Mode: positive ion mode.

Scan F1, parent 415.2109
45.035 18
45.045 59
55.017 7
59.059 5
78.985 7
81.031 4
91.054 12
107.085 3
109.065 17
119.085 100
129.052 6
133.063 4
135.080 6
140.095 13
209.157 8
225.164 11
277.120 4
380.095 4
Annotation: C24H31O6+; most likely C24H30O6 as [M+H]+. No structure assigned.
Fragment ions: 55.017 = C3H3O+; 91.054 = C7H7+; 109.065 = C7H9O+; 119.085 = C9H11+; 135.080 = C9H11O+; 225.164 = C17H21+

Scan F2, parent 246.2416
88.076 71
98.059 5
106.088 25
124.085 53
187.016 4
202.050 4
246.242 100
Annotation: Composition C14H32NO2+; not identified further.

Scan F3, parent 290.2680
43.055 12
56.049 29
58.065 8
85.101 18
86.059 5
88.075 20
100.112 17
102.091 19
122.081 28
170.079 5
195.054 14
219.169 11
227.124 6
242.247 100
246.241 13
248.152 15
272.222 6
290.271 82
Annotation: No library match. Formula candidates: C16H36NO3+ (score 0.60, explains 63%). If C16H36NO3+: peaks explained: 242.247 C15H32NO+, 122.081 C4H12NO3+, 102.091 C5H12NO+, 100.112 C6H14N+, 88.075 C4H10NO+, 86.059 C4H8NO+, 85.101 C6H13+, 58.065 C3H8N+, 56.049 C3H6N+, 43.055 C3H7+.

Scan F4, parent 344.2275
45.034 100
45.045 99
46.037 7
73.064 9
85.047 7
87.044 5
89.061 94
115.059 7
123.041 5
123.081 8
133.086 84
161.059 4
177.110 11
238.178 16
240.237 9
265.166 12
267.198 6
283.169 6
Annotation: Ion formula probably C14H34NO8+. The call may need more than this one scan.

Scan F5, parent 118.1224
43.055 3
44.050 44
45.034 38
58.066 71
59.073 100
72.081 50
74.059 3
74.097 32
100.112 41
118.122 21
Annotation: [M+H]+ of C6H15NO, probably N,N-Diethylethanolamine, CCN(CC)CCO. Class: Organonitrogen compounds.
Chance of each structure for C6H15NO [M+H]+: N,N-Diethylethanolamine, CCN(CC)CCO (80%); none of these (20%)
Fragment ions: 44.050 = C2H6N+; 45.034 = C2H5O+; 58.066 = C3H8N+; 72.081 = C4H10N+; 74.097 = C4H12N+; 100.112 = C6H14N+; 118.122 = C6H16NO+ (precursor)

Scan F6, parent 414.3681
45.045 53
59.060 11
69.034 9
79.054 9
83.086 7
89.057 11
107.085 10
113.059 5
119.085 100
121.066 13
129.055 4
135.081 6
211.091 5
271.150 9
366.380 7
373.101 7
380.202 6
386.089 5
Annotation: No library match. Formula candidates: C23H48N3O3+ (score 0.28, explains 68%). Low-mass fragments fit 135.081 C9H11O+, 119.085 C9H11+, 107.085 C8H11+, 83.086 C6H11+, 79.054 C6H7+, 69.034 C4H5O+, 59.060 C2H7N2+.

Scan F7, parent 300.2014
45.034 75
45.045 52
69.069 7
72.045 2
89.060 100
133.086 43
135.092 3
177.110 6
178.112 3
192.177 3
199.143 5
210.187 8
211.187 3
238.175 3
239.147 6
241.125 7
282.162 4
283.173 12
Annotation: [M+NH4]+ of C12H26O7, probably Hexaethylene glycol, OCCOCCOCCOCCOCCOCCO.
Chance of each structure for C12H26O7 [M+NH4]+: Hexaethylene glycol, OCCOCCOCCOCCOCCOCCO (87%); none of these (13%)
Fragment ions: 45.034 = C2H5O+; 69.069 = C5H9+; 89.060 = C4H9O2+; 133.086 = C6H13O3+; 283.173 = C12H27O7+

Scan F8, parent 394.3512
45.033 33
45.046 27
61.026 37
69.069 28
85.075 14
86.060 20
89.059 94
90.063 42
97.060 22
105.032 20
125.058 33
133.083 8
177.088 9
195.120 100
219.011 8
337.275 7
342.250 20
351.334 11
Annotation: Ion formula probably C21H48NO5+. The call may need more than this one scan. Much of the strong signal is not assigned to this ion.

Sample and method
Organism: Homo sapiens
Instrument: 6545 Q-TOF LC/MS
Dataset: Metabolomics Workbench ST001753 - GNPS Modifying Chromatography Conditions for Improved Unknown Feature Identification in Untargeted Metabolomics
